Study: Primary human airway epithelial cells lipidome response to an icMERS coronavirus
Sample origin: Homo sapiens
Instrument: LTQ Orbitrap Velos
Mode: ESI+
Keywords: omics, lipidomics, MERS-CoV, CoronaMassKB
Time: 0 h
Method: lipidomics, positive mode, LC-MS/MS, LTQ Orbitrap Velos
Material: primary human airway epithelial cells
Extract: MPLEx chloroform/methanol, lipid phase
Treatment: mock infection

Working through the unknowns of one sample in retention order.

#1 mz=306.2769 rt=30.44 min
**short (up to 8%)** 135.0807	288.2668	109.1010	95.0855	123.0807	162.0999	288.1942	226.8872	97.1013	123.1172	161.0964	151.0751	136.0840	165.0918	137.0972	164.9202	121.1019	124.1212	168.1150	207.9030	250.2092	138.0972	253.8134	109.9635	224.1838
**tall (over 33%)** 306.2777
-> Precursor loses H2O to 288.2668. Low-mass fragments fit 97.1013 C7H13+, 95.0855 C7H11+. No formula scored well. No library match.

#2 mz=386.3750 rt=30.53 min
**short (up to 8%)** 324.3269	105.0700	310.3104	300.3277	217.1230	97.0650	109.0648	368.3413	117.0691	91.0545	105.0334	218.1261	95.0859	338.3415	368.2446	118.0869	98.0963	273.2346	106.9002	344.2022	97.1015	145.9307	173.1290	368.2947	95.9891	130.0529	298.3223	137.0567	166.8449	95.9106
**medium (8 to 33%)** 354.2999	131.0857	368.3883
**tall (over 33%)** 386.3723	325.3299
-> Low-mass fragments fit 131.0857 C10H11+, 118.0869 C5H12NO2+, 105.0700 C8H9+, 98.0963 C6H12N+, 97.1015 C7H13+, 95.0859 C7H11+, 91.0545 C7H7+. No formula scored well. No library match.

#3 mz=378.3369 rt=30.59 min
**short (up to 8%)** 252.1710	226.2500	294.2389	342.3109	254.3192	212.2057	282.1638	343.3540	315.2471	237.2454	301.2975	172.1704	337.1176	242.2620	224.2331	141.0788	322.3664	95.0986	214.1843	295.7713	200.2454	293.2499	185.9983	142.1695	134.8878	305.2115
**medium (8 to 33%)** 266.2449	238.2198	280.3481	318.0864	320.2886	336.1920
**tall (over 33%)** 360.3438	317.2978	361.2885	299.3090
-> Composition C24H44NO2+; not identified further. This scan alone may not settle the call. Much of the strong signal is not assigned to this ion.

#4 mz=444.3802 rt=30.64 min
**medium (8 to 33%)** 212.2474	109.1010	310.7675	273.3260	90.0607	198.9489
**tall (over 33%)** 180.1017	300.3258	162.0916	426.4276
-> Low-mass fragments fit 109.1010 C8H13+. Ranked ion formulas (unconfirmed): C24H50N3O4+ 0.18. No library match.

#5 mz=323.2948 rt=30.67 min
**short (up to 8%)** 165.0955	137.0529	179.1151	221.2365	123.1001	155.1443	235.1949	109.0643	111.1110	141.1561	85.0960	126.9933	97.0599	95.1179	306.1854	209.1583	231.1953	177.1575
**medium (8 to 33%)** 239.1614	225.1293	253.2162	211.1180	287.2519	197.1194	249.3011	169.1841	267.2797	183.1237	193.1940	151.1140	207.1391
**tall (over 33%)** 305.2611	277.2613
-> Composition C21H39O2+; not identified further. This scan alone may not settle the call. Much of the strong signal is not assigned to this ion.

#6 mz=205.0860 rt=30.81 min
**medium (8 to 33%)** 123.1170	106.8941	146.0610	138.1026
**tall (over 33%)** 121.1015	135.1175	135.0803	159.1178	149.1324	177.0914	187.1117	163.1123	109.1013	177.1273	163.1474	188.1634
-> Composition C12H13O3+; not identified further.

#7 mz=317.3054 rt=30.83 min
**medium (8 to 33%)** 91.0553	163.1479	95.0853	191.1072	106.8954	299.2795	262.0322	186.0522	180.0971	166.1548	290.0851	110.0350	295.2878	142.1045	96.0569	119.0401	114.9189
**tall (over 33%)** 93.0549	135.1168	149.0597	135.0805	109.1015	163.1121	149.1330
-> Ion formula probably C19H41O3+.

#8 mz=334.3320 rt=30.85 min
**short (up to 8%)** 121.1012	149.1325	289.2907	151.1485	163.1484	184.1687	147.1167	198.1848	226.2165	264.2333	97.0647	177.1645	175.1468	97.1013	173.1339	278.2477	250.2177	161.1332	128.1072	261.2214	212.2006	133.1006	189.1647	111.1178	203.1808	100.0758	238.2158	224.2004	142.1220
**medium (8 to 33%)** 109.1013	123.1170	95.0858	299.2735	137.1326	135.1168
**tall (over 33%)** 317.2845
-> Ion formula probably C19H44NO3+. This ion alone may not settle the call.

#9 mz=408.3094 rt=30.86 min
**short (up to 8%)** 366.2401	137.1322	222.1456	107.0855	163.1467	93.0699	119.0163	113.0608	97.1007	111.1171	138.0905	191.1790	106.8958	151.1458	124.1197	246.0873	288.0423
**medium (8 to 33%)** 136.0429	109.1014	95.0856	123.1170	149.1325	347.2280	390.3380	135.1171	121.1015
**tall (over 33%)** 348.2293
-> Low-mass fragments fit 149.1325 C11H17+, 137.1322 C10H17+, 135.1171 C10H15+, 123.1170 C9H15+, 121.1015 C9H13+, 109.1014 C8H13+, 107.0855 C8H11+, 95.0856 C7H11+. Ranked ion formulas (unconfirmed): C24H42NO4+ 0.17. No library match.

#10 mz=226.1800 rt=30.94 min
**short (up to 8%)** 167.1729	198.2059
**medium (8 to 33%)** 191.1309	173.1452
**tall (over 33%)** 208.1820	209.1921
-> Ion formula probably C13H24NO2+. Much of the strong signal is not assigned to this ion.

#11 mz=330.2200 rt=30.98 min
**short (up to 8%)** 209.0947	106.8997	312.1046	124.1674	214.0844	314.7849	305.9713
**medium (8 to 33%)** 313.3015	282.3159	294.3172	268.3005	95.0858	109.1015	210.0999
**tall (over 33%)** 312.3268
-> Low-mass fragments fit 109.1015 C8H13+, 95.0858 C7H11+. No formula scored well. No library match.

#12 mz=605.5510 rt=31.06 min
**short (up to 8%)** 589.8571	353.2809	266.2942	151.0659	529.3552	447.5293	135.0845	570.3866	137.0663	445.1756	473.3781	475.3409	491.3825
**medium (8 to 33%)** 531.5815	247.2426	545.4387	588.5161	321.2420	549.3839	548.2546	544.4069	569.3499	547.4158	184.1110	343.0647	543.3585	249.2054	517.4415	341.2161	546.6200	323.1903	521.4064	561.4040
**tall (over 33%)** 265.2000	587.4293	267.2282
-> Composition C39H73O4+; not identified further. This scan alone may not settle the call.

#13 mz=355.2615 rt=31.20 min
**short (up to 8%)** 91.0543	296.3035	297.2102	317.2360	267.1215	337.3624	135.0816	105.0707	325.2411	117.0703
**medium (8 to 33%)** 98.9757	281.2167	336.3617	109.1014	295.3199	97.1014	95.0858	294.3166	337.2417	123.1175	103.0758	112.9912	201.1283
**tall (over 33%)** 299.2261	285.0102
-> Low-mass fragments fit 135.0816 C9H11O+, 123.1175 C9H15+, 117.0703 C9H9+, 109.1014 C8H13+, 105.0707 C8H9+, 103.0758 C5H11O2+, 97.1014 C7H13+, 95.0858 C7H11+, 91.0543 C7H7+. No formula scored well. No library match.

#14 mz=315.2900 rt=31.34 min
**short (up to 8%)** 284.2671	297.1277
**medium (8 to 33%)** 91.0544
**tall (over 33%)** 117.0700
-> Low-mass fragments fit 91.0544 C7H7+. Ranked ion formulas (unconfirmed): C19H39O3+ 0.69. Top candidate: [M+H]+ of C19H38O3. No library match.

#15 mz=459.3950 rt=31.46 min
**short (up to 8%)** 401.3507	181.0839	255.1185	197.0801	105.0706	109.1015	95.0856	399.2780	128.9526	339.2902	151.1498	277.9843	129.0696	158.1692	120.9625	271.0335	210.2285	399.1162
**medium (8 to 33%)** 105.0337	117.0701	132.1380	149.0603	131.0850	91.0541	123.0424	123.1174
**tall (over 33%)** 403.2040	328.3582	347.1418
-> Low-mass fragments fit 132.1380 C7H18NO+, 131.0850 C10H11+, 123.1174 C9H15+, 117.0701 C9H9+, 109.1015 C8H13+, 105.0706 C8H9+, 95.0856 C7H11+, 91.0541 C7H7+. No formula scored well. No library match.

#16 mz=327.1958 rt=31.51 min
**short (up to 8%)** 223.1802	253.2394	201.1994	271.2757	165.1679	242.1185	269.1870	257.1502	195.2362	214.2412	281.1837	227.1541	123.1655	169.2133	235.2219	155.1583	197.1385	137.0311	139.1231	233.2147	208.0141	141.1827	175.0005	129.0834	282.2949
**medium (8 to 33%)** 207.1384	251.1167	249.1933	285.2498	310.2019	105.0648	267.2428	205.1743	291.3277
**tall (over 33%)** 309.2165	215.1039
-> Composition C21H27O3+; not identified further. This scan alone may not settle the call.
